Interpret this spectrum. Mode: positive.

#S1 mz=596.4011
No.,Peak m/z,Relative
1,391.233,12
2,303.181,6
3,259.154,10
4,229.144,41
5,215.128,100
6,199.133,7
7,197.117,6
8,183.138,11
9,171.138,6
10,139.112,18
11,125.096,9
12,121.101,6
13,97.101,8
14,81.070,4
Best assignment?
Candidate ion formulas, none certain: C29H58NO11+ (score 0.80, explains 98%). If right, neutral C29H54O11, [M+NH4]+. Under C29H58NO11+: assigned ions: 391.233 C19H35O8+, 303.181 C15H27O6+, 259.154 C13H23O5+, 229.144 C12H21O4+, 215.128 C11H19O4+, 199.133 C11H19O3+, 197.117 C11H17O3+, 183.138 C11H19O2+, 171.138 C10H19O2+, 139.112 C9H15O+, 125.096 C8H13O+, 121.101 C9H13+, 97.101 C7H13+, 81.070 C6H9+. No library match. It comes off at 10.0 min.

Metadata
Source given for the study: environmental samples
Instrument: Q Exactive
Material: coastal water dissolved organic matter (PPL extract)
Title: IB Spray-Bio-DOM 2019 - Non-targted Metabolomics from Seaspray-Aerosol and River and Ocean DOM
